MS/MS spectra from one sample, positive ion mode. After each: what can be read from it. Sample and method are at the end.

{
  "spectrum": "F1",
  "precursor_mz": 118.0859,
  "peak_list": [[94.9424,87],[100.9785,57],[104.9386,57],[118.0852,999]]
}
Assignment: Ion formula C5H12NO2+; adduct and structure open. RT = 635 s

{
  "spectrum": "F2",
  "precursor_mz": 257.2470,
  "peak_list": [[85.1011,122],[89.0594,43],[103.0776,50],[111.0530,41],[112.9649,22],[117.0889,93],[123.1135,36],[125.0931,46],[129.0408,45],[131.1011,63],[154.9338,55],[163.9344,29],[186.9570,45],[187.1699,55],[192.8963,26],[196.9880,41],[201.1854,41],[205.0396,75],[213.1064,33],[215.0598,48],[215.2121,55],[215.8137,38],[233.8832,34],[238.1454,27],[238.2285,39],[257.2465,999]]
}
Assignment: Ion formula probably C16H33O2+. RT = 619 s

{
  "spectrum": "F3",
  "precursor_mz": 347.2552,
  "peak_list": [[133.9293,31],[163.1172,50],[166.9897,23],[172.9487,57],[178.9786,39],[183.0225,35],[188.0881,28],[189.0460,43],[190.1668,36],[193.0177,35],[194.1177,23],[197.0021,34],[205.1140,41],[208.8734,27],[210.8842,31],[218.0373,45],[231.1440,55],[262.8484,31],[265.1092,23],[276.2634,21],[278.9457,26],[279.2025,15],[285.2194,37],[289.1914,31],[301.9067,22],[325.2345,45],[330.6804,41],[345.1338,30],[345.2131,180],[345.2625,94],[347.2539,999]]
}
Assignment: Ion formula probably C20H36NaO3+. A better scan would help confirm this. RT = 610 s

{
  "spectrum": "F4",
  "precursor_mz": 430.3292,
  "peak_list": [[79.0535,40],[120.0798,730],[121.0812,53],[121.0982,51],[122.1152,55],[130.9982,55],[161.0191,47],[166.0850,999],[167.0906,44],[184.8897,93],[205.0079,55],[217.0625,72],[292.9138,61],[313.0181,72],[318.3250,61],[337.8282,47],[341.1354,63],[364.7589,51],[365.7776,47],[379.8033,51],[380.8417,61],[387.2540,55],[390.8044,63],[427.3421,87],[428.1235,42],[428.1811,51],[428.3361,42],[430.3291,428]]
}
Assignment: Ion formula C27H44NO3+; adduct and structure open. RT = 627 s

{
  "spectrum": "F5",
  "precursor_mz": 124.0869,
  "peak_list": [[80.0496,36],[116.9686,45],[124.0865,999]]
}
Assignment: C6H10N3+; most likely C6H9N3 as [M+H]+. No structure assigned. RT = 637 s

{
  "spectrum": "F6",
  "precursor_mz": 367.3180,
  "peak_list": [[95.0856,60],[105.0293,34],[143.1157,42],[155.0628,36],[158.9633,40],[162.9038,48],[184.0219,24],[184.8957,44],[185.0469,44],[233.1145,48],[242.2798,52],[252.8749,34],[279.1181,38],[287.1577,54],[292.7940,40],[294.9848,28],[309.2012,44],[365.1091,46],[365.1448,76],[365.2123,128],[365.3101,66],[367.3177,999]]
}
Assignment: Ion formula probably C21H44NaO3+. A better scan would help confirm this. RT = 673 s

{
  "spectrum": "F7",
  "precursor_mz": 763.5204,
  "peak_list": [[101.0715,999,"C4H9N2O+"],[102.0764,107],[161.0160,57],[184.0720,195,"C9H12O4+•"],[195.0046,52],[243.0095,48],[308.2367,52,"C22H30N+"],[308.2915,42],[314.9068,44],[337.2786,48],[352.1833,40],[359.1941,59],[406.9146,42],[434.6620,46],[461.2514,40],[464.2860,121],[475.3458,50],[480.2774,72],[554.0443,70],[591.3936,68],[595.8563,46],[597.4482,109],[599.5564,48],[633.5522,44],[676.3604,46],[693.5658,46],[729.3668,44],[743.3511,61],[760.5938,64],[761.5632,44],[761.6409,40]]
}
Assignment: A weak lead: PS 33:2, C39H72NO10P, [M+NH4]+. RT = 687 s

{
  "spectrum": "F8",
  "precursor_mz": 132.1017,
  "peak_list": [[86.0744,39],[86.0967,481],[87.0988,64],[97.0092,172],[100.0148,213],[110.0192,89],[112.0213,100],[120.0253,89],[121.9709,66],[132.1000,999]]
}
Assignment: Mass differences fit CH2O2 to 86.0967. By mass alone: 86.0967 C5H12N+. No confident formula. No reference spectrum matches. RT = 636 s

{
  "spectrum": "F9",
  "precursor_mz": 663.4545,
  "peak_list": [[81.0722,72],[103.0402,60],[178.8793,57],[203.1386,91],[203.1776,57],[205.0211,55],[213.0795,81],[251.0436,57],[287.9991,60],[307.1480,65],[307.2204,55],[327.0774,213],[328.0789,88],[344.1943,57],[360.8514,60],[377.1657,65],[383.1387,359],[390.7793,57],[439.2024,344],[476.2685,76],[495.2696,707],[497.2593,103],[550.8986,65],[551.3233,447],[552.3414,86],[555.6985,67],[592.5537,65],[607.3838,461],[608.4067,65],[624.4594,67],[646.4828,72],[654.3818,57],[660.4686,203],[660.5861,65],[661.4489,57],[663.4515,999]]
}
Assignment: Ion formula C42H64O4P+; adduct and structure open. RT = 688 s

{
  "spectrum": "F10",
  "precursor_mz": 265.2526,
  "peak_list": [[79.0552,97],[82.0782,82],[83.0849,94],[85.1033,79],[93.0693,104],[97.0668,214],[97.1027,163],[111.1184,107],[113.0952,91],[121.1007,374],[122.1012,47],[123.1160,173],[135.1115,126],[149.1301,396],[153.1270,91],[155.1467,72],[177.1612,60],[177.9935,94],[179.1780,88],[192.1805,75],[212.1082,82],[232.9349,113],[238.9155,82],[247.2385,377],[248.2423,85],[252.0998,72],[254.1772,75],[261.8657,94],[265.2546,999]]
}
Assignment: By mass alone: 123.1160 C9H15+, 121.1007 C9H13+, 93.0693 C7H9+, 83.0849 C6H11+. No confident formula. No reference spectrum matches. RT = 622 s

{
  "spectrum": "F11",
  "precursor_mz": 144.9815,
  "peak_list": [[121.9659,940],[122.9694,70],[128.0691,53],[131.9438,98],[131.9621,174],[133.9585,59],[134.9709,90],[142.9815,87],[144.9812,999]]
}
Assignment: Likely inorganic or metal-containing ion. RT = 701 s

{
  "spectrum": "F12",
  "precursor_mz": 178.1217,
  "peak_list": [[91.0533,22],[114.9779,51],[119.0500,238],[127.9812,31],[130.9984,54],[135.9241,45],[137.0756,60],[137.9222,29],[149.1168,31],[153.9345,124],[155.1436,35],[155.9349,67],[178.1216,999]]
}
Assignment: Ion formula C11H16NO+; adduct and structure open. A better scan would help confirm this. RT = 643 s

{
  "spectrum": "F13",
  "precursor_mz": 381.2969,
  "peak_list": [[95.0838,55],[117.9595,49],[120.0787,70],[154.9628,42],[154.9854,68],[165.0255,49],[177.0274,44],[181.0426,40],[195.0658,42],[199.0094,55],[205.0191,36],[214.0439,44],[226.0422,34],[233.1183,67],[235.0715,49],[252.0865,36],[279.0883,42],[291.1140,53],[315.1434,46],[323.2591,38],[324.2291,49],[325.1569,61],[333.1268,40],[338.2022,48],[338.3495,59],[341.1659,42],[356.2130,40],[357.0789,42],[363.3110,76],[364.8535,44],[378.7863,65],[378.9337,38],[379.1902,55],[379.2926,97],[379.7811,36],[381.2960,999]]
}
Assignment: Ion formula probably C21H42NaO4+. A better scan would help confirm this. RT = 639 s

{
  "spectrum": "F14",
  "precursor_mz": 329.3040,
  "peak_list": [[97.1009,60,"C7H13+"],[111.1180,40],[121.1042,40],[125.0969,43,"C8H13O+"],[135.1161,52,"C10H15+ (loss of C10H26O3)"],[247.2434,164],[265.2507,267,"C18H33O+ (loss of C2H8O2)"],[311.2935,999,"C20H39O2+ (loss of H2O)"],[312.2982,234]]
}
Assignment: Ion formula C20H41O3+; adduct and structure open. A better scan would help confirm this. RT = 621 s

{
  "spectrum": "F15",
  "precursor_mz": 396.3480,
  "peak_list": [[81.0723,44],[86.0972,644,"C5H12N+"],[111.1187,61],[129.9678,36],[132.1011,871,"C6H14NO2+"],[133.1025,43],[135.1197,37],[152.9941,40],[165.1593,40],[165.9788,47],[180.9831,39],[315.8069,37],[350.3360,81],[378.3276,43],[396.3480,999,"precursor"]]
}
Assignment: A weak lead: FA 18:1 amide of leucine, C24H45NO3, [M+H]+. A better scan would help confirm this. RT = 628 s

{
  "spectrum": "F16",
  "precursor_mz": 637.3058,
  "peak_list": [[141.0720,21],[147.1169,47,"C11H15+"],[163.0133,26],[211.0532,16],[240.2638,16],[313.2164,20,"C21H29O2+"],[337.0221,175,"C11H15O8P2+"],[393.0836,126,"C15H23O8P2+"],[413.0529,17,"C17H19O8P2+"],[469.1172,20,"C21H27O8P2+ (loss of C12H24)"],[525.1784,80,"C25H35O8P2+ (loss of C8H16)"],[526.1783,22],[581.2409,365,"C29H43O8P2+ (loss of C4H8)"],[582.2464,115],[583.2503,19],[634.3399,17],[635.4012,16],[637.3042,999,"precursor"]]
}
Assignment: Ion formula probably C33H51O8P2+. RT = 615 s.
Ranked candidates for C33H50O8P2 [M+H]+: 47% CC(C)(C)c1ccc(OP2(=O)OCC3(CO2)COP(=O)(Oc2ccc(C(C)(C)C)cc2C(C)(C)C)OC3)c(C(C)(C)C)c1; 53% not listed

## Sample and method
Organism or sample type: Mus musculus
Acquired on: maXis
Preparation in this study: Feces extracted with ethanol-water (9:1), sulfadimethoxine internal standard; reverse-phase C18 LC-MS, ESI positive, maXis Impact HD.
Antibiotics: none
Genotype: wild type
Extract: ethanol-water (9:1)
Strain: C57Bl/6
Health: NASH, obesity, HCC
Time: 11 months
Method: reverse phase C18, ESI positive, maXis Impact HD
Material: feces
Treatment: high-fat diet
Project: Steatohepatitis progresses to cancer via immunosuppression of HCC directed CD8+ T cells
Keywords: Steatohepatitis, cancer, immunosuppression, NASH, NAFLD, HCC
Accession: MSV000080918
